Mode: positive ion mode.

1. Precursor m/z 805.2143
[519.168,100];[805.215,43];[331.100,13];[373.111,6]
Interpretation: Tentatively CC(=O)OC1C(C)OC(OC2C(Oc3c(-c4ccc(O)cc4)oc4cc(O)cc(O)c4c3=O)OC(COC3OC(C)C(O)C(O)C3O)C(O)C2O)C(O)C1O or a related isomer (C35H42O20, [M+Na]+). Class: Flavonoids. Retention 4.9 min.
Peaks: 805.215 C35H42NaO20+ (precursor); 519.168 C20H32NaO14+; 373.111 C14H22NaO10+; 331.100 C12H20NaO9+

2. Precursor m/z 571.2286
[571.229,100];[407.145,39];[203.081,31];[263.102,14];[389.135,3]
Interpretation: Candidate ion formulas, none certain: C29H35N2O10+, score 0.35. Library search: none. Retention 4.9 min.

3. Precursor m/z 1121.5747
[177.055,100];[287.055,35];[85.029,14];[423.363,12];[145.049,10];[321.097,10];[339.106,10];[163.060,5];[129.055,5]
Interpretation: C54H89O24+; most likely C54H88O24 as [M+H]+. No structure assigned. Retention 5.0 min.
Possible structures for C54H88O24 [M+H]+ (probability): Camellioside D, CC1(C)CCC2(CO)C(O)CC3(C)C(=CCC4C5(C)CCC(OC6OC(C(=O)O)C(O)C(OC7OC(CO)C(O)C(O)C7OC7OC(CO)C(O)C(O)C7O)C6OC6OC(CO)C(O)C(O)C6O)C(C)(C)C5CCC43C)C2C1 (0.09); Araliasaponin VI, CC1(C)CCC2(C(=O)OC3OC(CO)C(O)C(O)C3O)C(O)CC3(C)C(=CCC4C5(C)CCC(OC6OC(CO)C(O)C(OC7OC(CO)C(O)C(O)C7O)C6OC6OC(CO)C(O)C(O)C6O)C(C)(C)C5CCC43C)C2C1 (0.06); CC1(C)CCC2(C(=O)OC3OC(CO)C(O)C(O)C3O)CCC3(C)C(=CCC4C5(C)CCC(OC6OC(CO)C(O)C(OC7OC(CO)C(O)C(O)C7O)C6OC6OC(CO)C(O)C(O)C6O)C(C)(CO)C5CCC43C)C2C1 (0.03); other (0.82)
Peaks: 423.363 C30H47O+; 321.097 C16H17O7+; 287.055 C15H11O6+; 177.055 C10H9O3+; 163.060 C6H11O5+; 145.049 C6H9O4+; 129.055 C6H9O3+; 85.029 C4H5O2+

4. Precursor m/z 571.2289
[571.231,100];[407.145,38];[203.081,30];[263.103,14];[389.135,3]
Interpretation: Candidate ion formulas, none certain: C29H35N2O10+, score 0.13. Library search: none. Retention 5.0 min.

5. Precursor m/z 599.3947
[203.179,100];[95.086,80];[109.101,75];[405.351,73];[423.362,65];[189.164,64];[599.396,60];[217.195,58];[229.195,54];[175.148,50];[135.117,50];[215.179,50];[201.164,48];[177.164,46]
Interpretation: Tentatively soyasapogenol B 3-O-beta-glucuronide, CC1(C)CC(O)C2(C)CCC3(C)C(=CCC4C5(C)CCC(OC6OC(C(=O)O)C(O)C(O)C6O)C(C)(CO)C5CCC43C)C2C1 or a related isomer (C36H58O9, [M+H-2H2O]+). Retention 5.0 min.
Possible structures for C36H58O9 [M+H-2H2O]+ (probability): soyasapogenol B 3-O-beta-glucuronide, CC1(C)CC(O)C2(C)CCC3(C)C(=CCC4C5(C)CCC(OC6OC(C(=O)O)C(O)C(O)C6O)C(C)(CO)C5CCC43C)C2C1 (0.24); other (0.76)
Peaks: 599.396 C36H55O7+ (precursor); 423.362 C30H47O+; 405.351 C30H45+; 229.195 C17H25+; 217.195 C16H25+; 215.179 C16H23+; 203.179 C15H23+; 201.164 C15H21+; 189.164 C14H21+; 177.164 C13H21+; 175.148 C13H19+; 135.117 C10H15+; 109.101 C8H13+; 95.086 C7H11+

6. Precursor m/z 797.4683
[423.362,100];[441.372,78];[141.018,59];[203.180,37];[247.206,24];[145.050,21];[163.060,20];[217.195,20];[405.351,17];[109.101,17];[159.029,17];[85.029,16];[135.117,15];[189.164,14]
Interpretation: Tentatively Soyasaponin III, CC1(C)CC(O)C2(C)CCC3(C)C(=CCC4C5(C)CCC(OC6OC(C(=O)O)C(O)C(O)C6OC6OC(CO)C(O)C(O)C6O)C(C)(CO)C5CCC43C)C2C1 or a related isomer (C42H68O14, [M+H]+). Retention 5.0 min.
Possible structures for C42H68O14 [M+H]+ (probability): Soyasaponin III, CC1(C)CC(O)C2(C)CCC3(C)C(=CCC4C5(C)CCC(OC6OC(C(=O)O)C(O)C(O)C6OC6OC(CO)C(O)C(O)C6O)C(C)(CO)C5CCC43C)C2C1 (0.29); other (0.71)
Peaks: 441.372 C30H49O2+; 423.362 C30H47O+; 405.351 C30H45+; 247.206 C17H27O+; 217.195 C16H25+; 203.180 C15H23+; 189.164 C14H21+; 163.060 C6H11O5+; 159.029 C6H7O5+; 145.050 C6H9O4+; 141.018 C6H5O4+; 135.117 C10H15+; 109.101 C8H13+; 85.029 C4H5O2+

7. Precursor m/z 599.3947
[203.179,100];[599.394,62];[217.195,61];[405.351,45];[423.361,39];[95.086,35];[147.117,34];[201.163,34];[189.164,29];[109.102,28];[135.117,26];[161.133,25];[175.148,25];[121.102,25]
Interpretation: Tentatively soyasapogenol B 3-O-beta-glucuronide, CC1(C)CC(O)C2(C)CCC3(C)C(=CCC4C5(C)CCC(OC6OC(C(=O)O)C(O)C(O)C6O)C(C)(CO)C5CCC43C)C2C1 or a related isomer (C36H58O9, [M+H-2H2O]+). Retention 5.0 min.
Possible structures for C36H58O9 [M+H-2H2O]+ (probability): soyasapogenol B 3-O-beta-glucuronide, CC1(C)CC(O)C2(C)CCC3(C)C(=CCC4C5(C)CCC(OC6OC(C(=O)O)C(O)C(O)C6O)C(C)(CO)C5CCC43C)C2C1 (0.24); other (0.76)
Peaks: 599.394 C36H55O7+ (precursor); 405.351 C30H45+; 217.195 C16H25+; 203.179 C15H23+; 201.163 C15H21+; 189.164 C14H21+; 175.148 C13H19+; 161.133 C12H17+; 147.117 C11H15+; 135.117 C10H15+; 121.102 C9H13+; 109.102 C8H13+; 95.086 C7H11+

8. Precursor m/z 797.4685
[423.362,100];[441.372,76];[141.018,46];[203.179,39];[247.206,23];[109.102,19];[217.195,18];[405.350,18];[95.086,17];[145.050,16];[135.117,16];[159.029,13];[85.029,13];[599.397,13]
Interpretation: Tentatively Soyasaponin III, CC1(C)CC(O)C2(C)CCC3(C)C(=CCC4C5(C)CCC(OC6OC(C(=O)O)C(O)C(O)C6OC6OC(CO)C(O)C(O)C6O)C(C)(CO)C5CCC43C)C2C1 or a related isomer (C42H68O14, [M+H]+). Retention 5.0 min.
Possible structures for C42H68O14 [M+H]+ (probability): Soyasaponin III, CC1(C)CC(O)C2(C)CCC3(C)C(=CCC4C5(C)CCC(OC6OC(C(=O)O)C(O)C(O)C6OC6OC(CO)C(O)C(O)C6O)C(C)(CO)C5CCC43C)C2C1 (0.28); other (0.72)
Peaks: 599.397 C36H55O7+; 441.372 C30H49O2+; 423.362 C30H47O+; 247.206 C17H27O+; 217.195 C16H25+; 203.179 C15H23+; 159.029 C6H7O5+; 145.050 C6H9O4+; 141.018 C6H5O4+; 135.117 C10H15+; 109.102 C8H13+; 95.086 C7H11+; 85.029 C4H5O2+

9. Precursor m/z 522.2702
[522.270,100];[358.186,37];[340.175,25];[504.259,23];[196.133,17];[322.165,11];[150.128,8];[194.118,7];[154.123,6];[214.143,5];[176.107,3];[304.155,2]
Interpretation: Tentative composition C27H40NO9+. A better scan would help confirm this. Retention 5.1 min.
Peaks: 522.270 C27H40NO9+ (precursor); 504.259 C27H38NO8+; 358.186 C17H28NO7+; 340.175 C17H26NO6+; 322.165 C17H24NO5+; 304.155 C17H22NO4+; 214.143 C11H20NO3+; 196.133 C11H18NO2+; 194.118 C11H16NO2+; 176.107 C11H14NO+; 154.123 C9H16NO+; 150.128 C10H16N+

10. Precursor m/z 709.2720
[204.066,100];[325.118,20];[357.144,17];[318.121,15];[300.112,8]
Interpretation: Tentative composition C35H41N4O12+. Retention 5.1 min.
Possible structures for C35H40N4O12 [M+H]+ (probability): COC(=O)C1C(=O)c2c([nH]c(Cc3[nH]c(C=O)c(C)c3CCO)c2C)C1c1[nH]c(CC2NC(=O)C(C(O)CO)=C2C(=O)O)c(C)c1CCC(=O)O (in silico) (0.12); other (0.88)
Peaks: 357.144 C19H21N2O5+; 325.118 C18H17N2O4+; 318.121 C16H18N2O5+•; 204.066 C11H10NO3+

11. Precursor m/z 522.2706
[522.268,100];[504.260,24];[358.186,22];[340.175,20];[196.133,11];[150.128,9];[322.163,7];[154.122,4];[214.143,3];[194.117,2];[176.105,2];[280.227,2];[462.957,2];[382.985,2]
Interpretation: Tentative composition C27H40NO9+. A better scan would help confirm this. Retention 5.1 min.
Peaks: 522.268 C27H40NO9+ (precursor); 504.260 C27H38NO8+; 358.186 C17H28NO7+; 340.175 C17H26NO6+; 280.227 C17H30NO2+; 196.133 C11H18NO2+; 194.117 C11H16NO2+; 150.128 C10H16N+

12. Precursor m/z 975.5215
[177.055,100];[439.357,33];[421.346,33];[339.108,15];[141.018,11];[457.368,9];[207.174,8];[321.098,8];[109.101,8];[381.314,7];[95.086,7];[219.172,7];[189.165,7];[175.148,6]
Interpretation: Low-mass fragments fit 109.101 C8H13+, 95.086 C7H11+. No formula scored well. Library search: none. Retention 5.1 min.

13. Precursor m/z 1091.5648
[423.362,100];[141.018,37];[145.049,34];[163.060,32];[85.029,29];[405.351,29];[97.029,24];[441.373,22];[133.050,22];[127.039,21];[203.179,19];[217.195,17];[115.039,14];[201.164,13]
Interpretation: Tentatively CC1(C)CCC2(C(=O)OC3OC(COC4OC(CO)C(O)C(O)C4O)C(O)C(O)C3O)CCC3(C)C(=CCC4C5(C)CCC(OC6OC(CO)C(O)C(OC7OCC(O)C(O)C7O)C6O)C(C)(CO)C5CCC43C)C2C1 or a related isomer (C53H86O23, [M+H]+). A better scan would help confirm this. Retention 5.1 min.
Peaks: 441.373 C30H49O2+; 423.362 C30H47O+; 405.351 C30H45+; 217.195 C16H25+; 203.179 C15H23+; 201.164 C15H21+; 163.060 C6H11O5+; 145.049 C6H9O4+; 141.018 C6H5O4+; 133.050 C5H9O4+; 127.039 C6H7O3+; 115.039 C5H7O3+; 97.029 C5H5O2+; 85.029 C4H5O2+

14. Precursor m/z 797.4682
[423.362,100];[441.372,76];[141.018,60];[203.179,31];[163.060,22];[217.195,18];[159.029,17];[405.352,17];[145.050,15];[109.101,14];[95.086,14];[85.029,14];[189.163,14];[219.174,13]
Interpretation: Tentatively Soyasaponin III, CC1(C)CC(O)C2(C)CCC3(C)C(=CCC4C5(C)CCC(OC6OC(C(=O)O)C(O)C(O)C6OC6OC(CO)C(O)C(O)C6O)C(C)(CO)C5CCC43C)C2C1 or a related isomer (C42H68O14, [M+H]+). Retention 5.1 min.
Possible structures for C42H68O14 [M+H]+ (probability): Soyasaponin III, CC1(C)CC(O)C2(C)CCC3(C)C(=CCC4C5(C)CCC(OC6OC(C(=O)O)C(O)C(O)C6OC6OC(CO)C(O)C(O)C6O)C(C)(CO)C5CCC43C)C2C1 (0.29); other (0.71)
Peaks: 441.372 C30H49O2+; 423.362 C30H47O+; 405.352 C30H45+; 219.174 C15H23O+; 217.195 C16H25+; 203.179 C15H23+; 189.163 C14H21+; 163.060 C6H11O5+; 159.029 C6H7O5+; 145.050 C6H9O4+; 141.018 C6H5O4+; 109.101 C8H13+; 95.086 C7H11+; 85.029 C4H5O2+

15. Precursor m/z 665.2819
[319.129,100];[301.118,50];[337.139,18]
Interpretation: Tentative composition C33H45O14+. This ion alone may not settle the call. Some main peaks are unassigned, so the spectrum may be mixed. Retention 5.2 min.

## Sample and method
Organism: Galega officinalis
Instrument: Orbitrap Fusion
Setting: botanical garden, adult live plants
Project: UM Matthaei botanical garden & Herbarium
Tags: Plant peptides
Repository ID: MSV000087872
